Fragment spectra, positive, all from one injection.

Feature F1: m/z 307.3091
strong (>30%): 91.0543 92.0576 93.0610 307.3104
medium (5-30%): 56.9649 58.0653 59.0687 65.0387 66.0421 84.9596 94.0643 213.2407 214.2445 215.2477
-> Fragments with one fitting formula: 91.0543 C7H7+, 65.0387 C5H5+, 58.0653 C3H8N+. Often a marker: 91.0543 (benzyl or tropylium); isomers are possible. Retention 9.1 min. Energy setting: 60.

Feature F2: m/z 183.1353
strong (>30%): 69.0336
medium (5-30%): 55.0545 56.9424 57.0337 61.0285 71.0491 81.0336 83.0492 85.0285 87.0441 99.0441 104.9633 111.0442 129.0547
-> Fragments with one fitting formula: 61.0285 C2H5O2+. The spectrum may be mixed. Retention 9.1 min. Energy setting: 60.

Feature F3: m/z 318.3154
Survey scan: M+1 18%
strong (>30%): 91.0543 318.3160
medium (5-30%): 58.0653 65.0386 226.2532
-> [M]+ of C22H40N; probably Benzalkonium, CCCCCCCCCCCCC[N+](C)(C)Cc1ccccc1 or a near isomer. (p = 0.79). Retention 9.3 min. Energy setting: 60.
Peaks: 318.3160: precursor | 226.2532: C15H32N+ loss of C7H8 | 91.0543: C7H7+ | 65.0386: C5H5+ | 58.0653: C3H8N+
Structure candidates for C22H40N [M]+, most likely first: Benzalkonium, CCCCCCCCCCCCC[N+](C)(C)Cc1ccccc1 (0.79) | something else (0.21)

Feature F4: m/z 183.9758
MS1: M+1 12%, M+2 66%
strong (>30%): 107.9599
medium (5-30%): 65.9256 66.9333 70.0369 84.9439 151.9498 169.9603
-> Likely inorganic or metal-containing ion. (p = 0.80). Retention 9.4 min. Energy setting: 60.

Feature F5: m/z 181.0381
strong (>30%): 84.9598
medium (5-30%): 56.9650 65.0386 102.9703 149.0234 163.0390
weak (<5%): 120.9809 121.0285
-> Likely inorganic or metal-containing ion. (p = 0.80) The spectrum may be mixed. Retention 9.5 min. Energy setting: 60.

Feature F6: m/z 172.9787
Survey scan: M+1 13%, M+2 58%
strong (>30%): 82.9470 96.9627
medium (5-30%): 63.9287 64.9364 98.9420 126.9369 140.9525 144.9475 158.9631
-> Likely inorganic or metal-containing ion. (p = 0.80). Retention 9.7 min. Energy setting: 60.

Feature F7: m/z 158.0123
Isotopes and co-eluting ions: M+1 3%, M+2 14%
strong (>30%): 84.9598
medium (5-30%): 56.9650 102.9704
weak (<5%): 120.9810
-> Reads as calcium adduct ion (CaC4H8NO3+). (p = 0.67). Retention 9.7 min. Energy setting: 60.

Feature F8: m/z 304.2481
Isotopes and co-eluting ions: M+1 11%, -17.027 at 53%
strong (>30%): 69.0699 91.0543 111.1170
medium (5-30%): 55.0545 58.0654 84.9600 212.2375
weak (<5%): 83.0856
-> [M+NH4]+ of C16H30O4, probably 2,2,4-Trimethyl-1,3-pentadienol diisobutyrate, CC(C)C(=O)OCC(C)(C)C(OC(=O)C(C)C)C(C)C. (p = 0.76). Retention 9.8 min. Energy setting: 60.
Peaks: 212.2375: C14H30N+ loss of C2H4O4 | 111.1170: C8H15+ | 91.0543: C7H7+ | 83.0856: C6H11+ | 69.0699: C5H9+ | 55.0545: C4H7+
Structure candidates for C16H30O4 [M+NH4]+, most likely first: 2,2,4-Trimethyl-1,3-pentadienol diisobutyrate, CC(C)C(=O)OCC(C)(C)C(OC(=O)C(C)C)C(C)C (0.76) | 2,4,4-trimethylpentane-1,3-diyl bis(2-methylpropanoate), CC(C)C(=O)OCC(C)C(OC(=O)C(C)C)C(C)(C)C (0.04) | something else (0.20)

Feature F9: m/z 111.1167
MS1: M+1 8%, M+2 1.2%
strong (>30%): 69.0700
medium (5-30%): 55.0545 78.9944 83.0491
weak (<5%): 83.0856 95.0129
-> Composition C8H15+; not identified further. This scan alone may not settle the call. (p = 0.98). Retention 9.8 min. Energy setting: 60.
Peaks: 83.0856: C6H11+ loss of C2H4 | 69.0700: C5H9+ loss of C3H6 | 55.0545: C4H7+ loss of C4H8
Structure candidates for C8H16O [M+H-H2O]+, most likely first: Octanal, CCCCCCCC=O (0.24) | 1-Octen-3-ol, C=CC(O)CCCCC (0.06) | 2-Octen-4-ol, CC=CC(O)CCCC (0.05) | 3-Octen-2-ol, CCCCC=CC(C)O (0.03) | something else (0.62)

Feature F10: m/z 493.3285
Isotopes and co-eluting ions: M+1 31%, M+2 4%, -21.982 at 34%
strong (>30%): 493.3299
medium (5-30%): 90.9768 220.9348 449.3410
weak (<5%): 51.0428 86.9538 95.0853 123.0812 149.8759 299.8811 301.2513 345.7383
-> Best ion formula, uncertain: C30H46NaO4+. Retention 9.9 min. Energy setting: 60.

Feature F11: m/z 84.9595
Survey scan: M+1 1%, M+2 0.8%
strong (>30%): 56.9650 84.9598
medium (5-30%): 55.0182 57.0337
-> Likely inorganic or metal-containing ion. (p = 0.80). Retention 10.0 min. Energy setting: 60.

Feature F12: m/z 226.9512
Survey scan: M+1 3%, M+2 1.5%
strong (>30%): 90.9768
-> Reads as salt cluster ion (C3HO4F3Na3+). (p = 0.97). Retention 10.1 min. Energy setting: 60.

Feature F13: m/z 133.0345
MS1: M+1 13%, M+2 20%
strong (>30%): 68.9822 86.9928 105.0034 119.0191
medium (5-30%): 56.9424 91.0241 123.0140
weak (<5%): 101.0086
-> Reads as magnesium adduct ion (MgC3H9O4+). (p = 0.97). Retention 10.1 min. Energy setting: 60.

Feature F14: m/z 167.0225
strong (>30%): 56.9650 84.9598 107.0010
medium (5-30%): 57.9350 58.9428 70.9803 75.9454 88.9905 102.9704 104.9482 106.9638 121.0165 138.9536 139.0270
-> Likely inorganic or metal-containing ion. (p = 0.80) The spectrum may be mixed. Retention 10.2 min. Energy setting: 60.

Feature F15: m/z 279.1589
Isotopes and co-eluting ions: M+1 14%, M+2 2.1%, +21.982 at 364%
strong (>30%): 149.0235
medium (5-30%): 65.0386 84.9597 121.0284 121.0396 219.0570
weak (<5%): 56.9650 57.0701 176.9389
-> [M+H]+ of C16H22O4; a weak lead is Dibutyl phthalate, CCCCOC(=O)c1ccccc1C(=O)OCCCC or something close to it. (p = 0.65). Retention 10.2 min. Energy setting: 60.
Peaks: 149.0235: C8H5O3+ | 121.0284: C7H5O2+ | 65.0386: C5H5+ | 57.0701: C4H9+
Structure candidates for C16H22O4 [M+H]+, most likely first: Dibutyl phthalate, CCCCOC(=O)c1ccccc1C(=O)OCCCC (0.65) | Diisobutyl phthalate, CC(C)COC(=O)c1ccccc1C(=O)OCC(C)C (0.06) | something else (0.29)

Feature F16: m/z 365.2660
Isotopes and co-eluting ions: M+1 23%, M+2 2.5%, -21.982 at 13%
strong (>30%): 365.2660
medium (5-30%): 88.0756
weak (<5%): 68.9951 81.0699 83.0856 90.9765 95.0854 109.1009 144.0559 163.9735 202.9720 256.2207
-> Fragments with one fitting formula: 144.0559 C8H6N3+, 109.1009 C8H13+, 95.0854 C7H11+, 88.0756 C4H10NO+, 83.0856 C6H11+, 81.0699 C6H9+. Formula candidates: C18H33N6O2+, score 0.34. Retention 10.3 min. Energy setting: 60.

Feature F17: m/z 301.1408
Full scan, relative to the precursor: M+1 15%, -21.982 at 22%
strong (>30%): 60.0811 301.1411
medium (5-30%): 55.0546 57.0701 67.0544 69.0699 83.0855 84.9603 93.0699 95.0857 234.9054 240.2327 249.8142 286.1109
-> Best ion formula, uncertain: C16H22NaO4+. This scan alone may not settle the call. (p = 0.73). Retention 10.3 min. Energy setting: 60.
Peaks: 301.1411: precursor | 95.0857: C7H11+ | 93.0699: C7H9+ | 83.0855: C6H11+ | 69.0699: C5H9+ | 67.0544: C5H7+ | 57.0701: C4H9+ | 55.0546: C4H7+

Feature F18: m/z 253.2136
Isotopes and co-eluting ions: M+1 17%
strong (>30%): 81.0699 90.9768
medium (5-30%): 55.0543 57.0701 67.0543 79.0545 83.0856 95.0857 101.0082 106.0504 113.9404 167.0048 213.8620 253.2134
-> Fragments with one fitting formula: 57.0701 C4H9+. Retention 10.4 min. Energy setting: 60.

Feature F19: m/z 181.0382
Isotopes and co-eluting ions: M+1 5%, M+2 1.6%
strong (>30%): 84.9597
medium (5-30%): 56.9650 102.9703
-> Likely inorganic or metal-containing ion. (p = 0.80). Retention 10.4 min. Energy setting: 60.

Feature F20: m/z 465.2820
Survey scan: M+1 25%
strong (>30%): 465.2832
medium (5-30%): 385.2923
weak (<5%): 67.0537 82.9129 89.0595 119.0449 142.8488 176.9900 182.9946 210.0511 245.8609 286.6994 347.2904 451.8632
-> Best ion formula, uncertain: C24H42NaO7+. This scan alone may not settle the call. Retention 10.4 min. Energy setting: 60.

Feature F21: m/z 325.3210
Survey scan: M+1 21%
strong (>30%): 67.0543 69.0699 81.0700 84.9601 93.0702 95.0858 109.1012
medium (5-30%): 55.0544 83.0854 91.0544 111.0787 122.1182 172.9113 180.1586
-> Fragments with one fitting formula: 109.1012 C8H13+, 95.0858 C7H11+, 93.0702 C7H9+, 91.0544 C7H7+, 83.0854 C6H11+, 81.0700 C6H9+, 69.0699 C5H9+, 67.0543 C5H7+, 55.0544 C4H7+. Often a marker: 91.0544 (benzyl or tropylium); isomers are possible. Retention 10.5 min. Energy setting: 60.

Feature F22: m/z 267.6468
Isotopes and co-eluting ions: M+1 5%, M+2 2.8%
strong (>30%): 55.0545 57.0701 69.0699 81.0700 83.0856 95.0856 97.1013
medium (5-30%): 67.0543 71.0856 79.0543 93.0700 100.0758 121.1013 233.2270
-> Fragments with one fitting formula: 67.0543 C5H7+, 57.0701 C4H9+, 55.0545 C4H7+. Retention 10.5 min. Energy setting: 60.

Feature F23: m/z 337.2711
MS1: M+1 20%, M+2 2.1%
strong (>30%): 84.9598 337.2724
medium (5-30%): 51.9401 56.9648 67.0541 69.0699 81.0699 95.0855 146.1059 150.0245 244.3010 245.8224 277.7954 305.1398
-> Fragments with one fitting formula: 95.0855 C7H11+, 81.0699 C6H9+, 69.0699 C5H9+, 67.0541 C5H7+. Retention 10.6 min. Energy setting: 60.

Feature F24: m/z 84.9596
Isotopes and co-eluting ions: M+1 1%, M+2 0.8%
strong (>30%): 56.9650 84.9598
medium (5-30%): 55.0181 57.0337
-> Likely inorganic or metal-containing ion. (p = 0.80). Retention 10.6 min. Energy setting: 60.

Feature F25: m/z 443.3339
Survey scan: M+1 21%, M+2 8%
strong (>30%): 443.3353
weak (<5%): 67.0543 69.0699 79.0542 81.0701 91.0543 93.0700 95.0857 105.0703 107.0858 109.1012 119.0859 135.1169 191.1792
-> Likely formula C23H48O6 ([M+Na]+, ion C23H48NaO6+). This ion alone may not settle the call. (p = 0.73). Retention 10.7 min. Energy setting: 60.
Peaks: 443.3353: precursor | 191.1792: C14H23+ | 135.1169: C10H15+ | 119.0859: C9H11+ | 109.1012: C8H13+ | 107.0858: C8H11+ | 105.0703: C8H9+ | 95.0857: C7H11+ | 93.0700: C7H9+ | 91.0543: C7H7+ | 81.0701: C6H9+ | 79.0542: C6H7+ | 69.0699: C5H9+ | 67.0543: C5H7+

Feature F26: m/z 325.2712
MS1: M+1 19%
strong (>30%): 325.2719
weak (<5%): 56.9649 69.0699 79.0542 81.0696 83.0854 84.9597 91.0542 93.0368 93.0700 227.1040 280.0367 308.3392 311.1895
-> Fragments with one fitting formula: 93.0700 C7H9+, 91.0542 C7H7+, 83.0854 C6H11+, 81.0696 C6H9+, 79.0542 C6H7+, 69.0699 C5H9+. Often a marker: 91.0542 (benzyl or tropylium); isomers are possible. Retention 10.7 min. Energy setting: 60.

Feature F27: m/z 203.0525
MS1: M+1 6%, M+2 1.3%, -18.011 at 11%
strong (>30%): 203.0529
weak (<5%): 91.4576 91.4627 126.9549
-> Best ion formula, uncertain: C6H12NaO6+. This scan alone may not settle the call. Retention 10.7 min. Energy setting: 60.

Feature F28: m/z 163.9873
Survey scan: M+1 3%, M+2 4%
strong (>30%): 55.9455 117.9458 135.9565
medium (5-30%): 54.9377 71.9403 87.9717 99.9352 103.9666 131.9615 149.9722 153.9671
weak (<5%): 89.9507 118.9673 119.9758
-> Likely inorganic or metal-containing ion. (p = 0.80). Retention 10.8 min. Energy setting: 60.

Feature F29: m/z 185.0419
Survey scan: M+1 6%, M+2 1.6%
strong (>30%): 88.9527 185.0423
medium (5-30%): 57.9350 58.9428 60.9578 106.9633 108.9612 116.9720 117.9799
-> Likely inorganic or metal-containing ion. (p = 0.80). Retention 10.8 min. Energy setting: 60.

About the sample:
Species: Cormus domestica
MS platform: Thermo Q Exactive Orbitrap
Material: fruit
Time: T3 (ripening stage 3)
Method: positive mode, data-dependent top5 MS2
Extract: ethanol:water 4:1
Run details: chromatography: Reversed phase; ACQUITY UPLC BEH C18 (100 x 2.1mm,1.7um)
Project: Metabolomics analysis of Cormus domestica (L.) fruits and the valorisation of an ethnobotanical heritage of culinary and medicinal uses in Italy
